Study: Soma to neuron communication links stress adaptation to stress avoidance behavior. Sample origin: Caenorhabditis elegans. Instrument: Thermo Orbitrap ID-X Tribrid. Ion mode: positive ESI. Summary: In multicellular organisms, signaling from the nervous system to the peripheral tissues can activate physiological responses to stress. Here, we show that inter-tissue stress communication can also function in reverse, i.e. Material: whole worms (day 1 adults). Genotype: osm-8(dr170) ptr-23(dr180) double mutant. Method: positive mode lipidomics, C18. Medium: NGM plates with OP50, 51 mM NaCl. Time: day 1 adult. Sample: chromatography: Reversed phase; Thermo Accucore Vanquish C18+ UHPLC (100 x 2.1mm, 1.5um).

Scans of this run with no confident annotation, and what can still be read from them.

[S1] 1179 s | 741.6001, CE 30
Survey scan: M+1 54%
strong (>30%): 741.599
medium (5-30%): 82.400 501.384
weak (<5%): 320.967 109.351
Best ion formula, uncertain: C45H82NaO6+. Another ion of the same compound would help confirm this.

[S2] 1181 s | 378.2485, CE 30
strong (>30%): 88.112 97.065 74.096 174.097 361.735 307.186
Best ion formula, uncertain: C18H36NO7+. This scan alone may not settle the call. Confidence 0.88. The spectrum may be mixed.

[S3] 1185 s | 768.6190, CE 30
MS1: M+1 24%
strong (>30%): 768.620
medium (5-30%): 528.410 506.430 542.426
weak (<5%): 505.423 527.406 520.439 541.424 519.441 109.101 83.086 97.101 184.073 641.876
The ion is C47H84NaO6+. Class: Glycerolipids. What was isolated is the M+1 isotope of that ion. Confidence 0.98.

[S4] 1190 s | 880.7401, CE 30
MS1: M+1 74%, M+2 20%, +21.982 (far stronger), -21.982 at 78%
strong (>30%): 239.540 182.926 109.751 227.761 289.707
Best ion formula, uncertain: C56H98NO6+. This scan alone may not settle the call. Some main peaks are unassigned, so the spectrum may be mixed.

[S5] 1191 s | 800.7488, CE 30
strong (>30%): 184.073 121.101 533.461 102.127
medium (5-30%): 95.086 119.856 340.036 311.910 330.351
By mass alone: 121.101 C9H13+, 102.127 C6H16N+. The spectrum may be mixed.

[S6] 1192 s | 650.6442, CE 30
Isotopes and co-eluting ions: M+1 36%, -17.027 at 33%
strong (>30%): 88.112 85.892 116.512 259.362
Best ion formula, uncertain: C42H84NO3+. This scan alone may not settle the call. Some main peaks are unassigned, so the spectrum may be mixed.

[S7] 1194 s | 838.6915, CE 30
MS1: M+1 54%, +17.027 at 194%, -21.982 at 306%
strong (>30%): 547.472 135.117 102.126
Best ion formula, uncertain: C53H92NO6+.

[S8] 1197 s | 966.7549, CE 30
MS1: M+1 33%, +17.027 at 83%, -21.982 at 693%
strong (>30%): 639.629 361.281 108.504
Best ion formula, uncertain: C63H100NO6+. This scan alone may not settle the call. Confidence 0.74.

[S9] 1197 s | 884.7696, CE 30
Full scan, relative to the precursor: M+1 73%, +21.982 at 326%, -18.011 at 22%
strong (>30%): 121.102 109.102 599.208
Best ion formula, uncertain: C56H102NO6+.

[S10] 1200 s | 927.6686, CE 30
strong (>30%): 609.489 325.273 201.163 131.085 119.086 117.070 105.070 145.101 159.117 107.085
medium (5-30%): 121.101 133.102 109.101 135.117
By mass alone: 145.101 C11H13+, 131.085 C10H11+, 119.086 C9H11+, 117.070 C9H9+, 105.070 C8H9+.

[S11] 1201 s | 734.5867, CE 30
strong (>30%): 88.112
By mass alone: 88.112 C5H14N+. Candidate ion formulas, none certain: C51H76NO2+ 0.54. The spectrum may be mixed.

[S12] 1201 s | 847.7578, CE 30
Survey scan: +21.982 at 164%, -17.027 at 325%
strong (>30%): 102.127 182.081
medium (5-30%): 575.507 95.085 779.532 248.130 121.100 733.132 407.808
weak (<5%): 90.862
Best ion formula, uncertain: C53H100NO6+. What was isolated is the M+1 isotope of that ion. Confidence 0.83.

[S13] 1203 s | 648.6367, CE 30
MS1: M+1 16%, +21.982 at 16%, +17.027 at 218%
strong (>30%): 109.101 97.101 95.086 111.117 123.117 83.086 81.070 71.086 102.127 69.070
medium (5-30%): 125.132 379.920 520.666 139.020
By mass alone: 123.117 C9H15+, 111.117 C8H15+, 109.101 C8H13+, 97.101 C7H13+, 95.086 C7H11+.

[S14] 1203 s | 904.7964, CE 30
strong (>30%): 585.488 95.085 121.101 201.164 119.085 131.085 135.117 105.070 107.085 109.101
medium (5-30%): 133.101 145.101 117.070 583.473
The ion is C56H106NO7+. Class: Glycerolipids. This scan alone may not settle the call. Confidence 0.94. The spectrum may be mixed.

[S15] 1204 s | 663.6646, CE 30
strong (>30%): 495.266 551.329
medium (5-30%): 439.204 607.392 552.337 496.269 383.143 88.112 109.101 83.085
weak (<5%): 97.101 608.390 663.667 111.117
Best ion formula, uncertain: C44H87O3+. Another ion of the same compound would help confirm this. Some main peaks are unassigned, so the spectrum may be mixed. The spectrum may be mixed.
